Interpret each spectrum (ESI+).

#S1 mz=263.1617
S [20-100%] | 123.081 [C8H11O+] 207.081 263.161 [precursor]
M [5-20%] | 79.055 [C6H7+] 81.071 [C6H9+] 93.070 [C7H9+] 95.086 [C7H11+] 105.070 [C8H9+] 109.065 [C7H9O+] 109.102 [C8H13+] 119.086 [C9H11+] 121.101 [C9H13+] 123.117 [C9H15+] 151.076 [C9H11O2+] 159.117 [C12H15+] 178.078 179.085 235.076
W [0-5%] | 91.055 [C7H7+] 95.050 [C6H7O+] 107.086 [C8H11+] 161.060
Assignment: Best ion formula, uncertain: C14H24NaO3+. The call may need more than this one scan. Estimated probability 0.61. RT 10.7 min.

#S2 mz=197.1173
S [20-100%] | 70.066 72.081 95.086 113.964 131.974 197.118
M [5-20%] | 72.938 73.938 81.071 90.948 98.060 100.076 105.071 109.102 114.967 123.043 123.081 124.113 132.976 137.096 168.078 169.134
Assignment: Precursor loses C2H4O2 to 137.096. Fragments with one fitting formula: 137.096 C9H13O+, 124.113 C8H14N+, 123.081 C8H11O+, 109.102 C8H13+, 105.071 C8H9+, 95.086 C7H11+. RT 10.8 min.

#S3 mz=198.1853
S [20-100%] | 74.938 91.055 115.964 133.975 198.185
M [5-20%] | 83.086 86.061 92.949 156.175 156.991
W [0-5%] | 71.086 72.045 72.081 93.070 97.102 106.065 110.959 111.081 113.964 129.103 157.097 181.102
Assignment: Best ion formula, uncertain: C12H24NO+. Another ion of the same compound would help confirm this. Much of the strong signal is not assigned to this ion. RT 10.7 min.

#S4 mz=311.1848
S [20-100%] | 209.117 [C12H17O3+] 237.112 [C13H17O4+]
M [5-20%] | 111.044 [C6H7O2+] 123.042 153.055 [C8H9O3+] 181.122 [C11H17O2+] 191.107 [C12H15O2+] 255.122 293.174 311.185 [precursor]
W [0-5%] | 83.050 95.086 109.028 109.101 125.060 [C7H9O2+] 137.058 163.111 181.050 [C9H9O4+] 181.084 193.084 237.137 293.209
Assignment: Likely formula C17H26O5 ([M+H]+, ion C17H27O5+). Estimated probability 0.88. RT 10.9 min.

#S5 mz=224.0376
S [20-100%] | 113.964 [C3NO2S+] 120.045 [C7H6NO+] 131.974 [C3H2NO3S+] 141.959 155.975 159.969 177.956 178.032 [C9H8NOS+] 200.972 224.038 [precursor]
M [5-20%] | 72.938 86.990 [C3H3OS+] 102.949 114.948 132.081 [C9H10N+] 132.959 137.964 156.983 174.994 178.086
W [0-5%] | 105.001 [C3H5O2S+] 153.960
Assignment: Likely Dihydroaeruginoic acid, O=C(O)C1CSC(c2ccccc2O)=N1 or a close isomer (C10H9NO3S, [M+H]+). Class: Carboxylic acids and derivatives. Estimated probability 0.87. RT 11.1 min.
Candidates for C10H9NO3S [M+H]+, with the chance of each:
- 33% Dihydroaeruginoic acid, O=C(O)C1CSC(c2ccccc2O)=N1
- 4% O=C(O)C1CN=C(c2ccc(O)cc2)S1
- 3% O=C(O)C1CN=C(c2ccccc2O)S1
- 60% something else

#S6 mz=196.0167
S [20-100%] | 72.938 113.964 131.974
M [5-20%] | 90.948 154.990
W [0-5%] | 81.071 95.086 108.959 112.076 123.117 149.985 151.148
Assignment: Likely inorganic or metal-containing ion. Estimated probability 0.80. RT 10.8 min.

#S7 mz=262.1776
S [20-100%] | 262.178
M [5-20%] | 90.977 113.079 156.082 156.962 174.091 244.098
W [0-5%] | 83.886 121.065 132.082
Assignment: Not annotated. RT 10.7 min.

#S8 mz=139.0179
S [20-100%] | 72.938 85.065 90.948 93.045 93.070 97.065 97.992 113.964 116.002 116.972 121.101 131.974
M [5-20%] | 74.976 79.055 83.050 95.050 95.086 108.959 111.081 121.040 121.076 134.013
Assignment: Likely inorganic or metal-containing ion. This scan alone may not settle the call. Estimated probability 0.78. RT 10.7 min.

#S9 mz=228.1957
S [20-100%] | 81.071 [C6H9+] 83.086 [C6H11+] 95.086 [C7H11+] 97.102 [C7H13+] 109.102 [C8H13+] 133.101 [C10H13+] 175.148 [C13H19+] 182.154 [C11H20NO+] 186.185 [C11H24NO+] 228.196 [precursor]
M [5-20%] | 79.055 [C6H7+] 90.019 93.070 [C7H9+] 97.066 [C6H9O+] 105.070 [C8H9+] 107.086 [C8H11+] 111.081 [C7H11O+] 119.086 [C9H11+] 123.117 [C9H15+] 147.117 [C11H15+] 165.128 [C11H17O+] 193.159 [C13H21O+]
Assignment: Likely formula C13H25NO2 ([M+H]+, ion C13H26NO2+). Estimated probability 0.82. RT 10.8 min.

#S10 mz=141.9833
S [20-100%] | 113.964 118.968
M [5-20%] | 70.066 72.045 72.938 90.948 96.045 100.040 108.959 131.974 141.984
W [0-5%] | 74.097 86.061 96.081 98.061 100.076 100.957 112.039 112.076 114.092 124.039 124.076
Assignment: Likely chromium adduct ion: CrC2H6N2O2+. Estimated probability 0.60. RT 10.9 min.

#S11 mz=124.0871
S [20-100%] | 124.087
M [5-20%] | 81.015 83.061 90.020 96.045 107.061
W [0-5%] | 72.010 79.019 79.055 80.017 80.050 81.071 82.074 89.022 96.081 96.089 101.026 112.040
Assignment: The ion is C6H10N3+. RT 11.0 min.

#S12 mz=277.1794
S [20-100%] | 179.107 [C11H15O2+] 235.169 [C15H23O2+] 277.180 [precursor]
W [0-5%] | 79.055 93.070 95.086 105.070 107.086 109.101 121.101 123.044 124.144 131.086 137.096 146.059 159.080 159.117 163.111 173.132 177.127 219.138 [C14H19O2+] 236.162
Assignment: Likely formula C17H24O3 ([M+H]+, ion C17H25O3+). Estimated probability 0.73. RT 10.8 min.
Candidates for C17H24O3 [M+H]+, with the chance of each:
- 9% (3,6-ditert-butyl-2-formylphenyl) acetate, CC(=O)Oc1c(C(C)(C)C)ccc(C(C)(C)C)c1C=O
- 4% (2,6-ditert-butyl-4-formylphenyl) acetate, CC(=O)Oc1c(C(C)(C)C)cc(C=O)cc1C(C)(C)C
- 3% CC(=O)OC=C1C=C(C(C)(C)C)C(=O)C(C(C)(C)C)=C1
- 84% something else

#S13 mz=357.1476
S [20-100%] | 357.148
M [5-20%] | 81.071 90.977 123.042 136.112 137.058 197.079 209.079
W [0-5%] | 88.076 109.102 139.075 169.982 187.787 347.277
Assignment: Fragments with one fitting formula: 136.112 C9H14N+, 109.102 C8H13+, 88.076 C4H10NO+. RT 10.9 min.

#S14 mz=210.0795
S [20-100%] | 210.079 [precursor]
M [5-20%] | 88.076 [C4H10NO+] 123.011 [C3H7O3S+]
W [0-5%] | 70.066 [C4H8N+] 81.070 [C6H9+] 86.964 95.086 [C7H11+] 100.076 [C5H10NO+] 109.101 117.960 118.960 128.107 [C7H14NO+] 135.970 136.971 141.022 [C3H9O4S+] 151.039 151.075 166.053 [C5H12NO3S+] 169.097 182.154 193.122
Assignment: [M+H]+ of C7H15NO4S; a weak lead is 3[N-Morpholino]propane sulfonic acid, O=S(=O)(O)CCCN1CCOCC1 or something close to it. Estimated probability 0.69. RT 11.0 min.
Candidates, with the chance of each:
- 26% 3[N-Morpholino]propane sulfonic acid, O=S(=O)(O)CCCN1CCOCC1 as [M+H]+
- 7% 3-[bis(2-hydroxyethyl)amino]propane-1-sulfonic acid, O=S(=O)(O)CCCN(CCO)CCO as [M+H-H2O]+
- 67% something else

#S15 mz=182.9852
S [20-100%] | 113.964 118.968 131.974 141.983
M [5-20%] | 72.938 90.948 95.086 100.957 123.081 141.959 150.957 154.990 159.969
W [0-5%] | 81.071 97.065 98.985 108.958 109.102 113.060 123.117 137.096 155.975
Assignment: Likely inorganic or metal-containing ion. Estimated probability 0.80. RT 10.9 min.

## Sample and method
MS platform: Q Exactive
Sample: run type: blank
Dataset: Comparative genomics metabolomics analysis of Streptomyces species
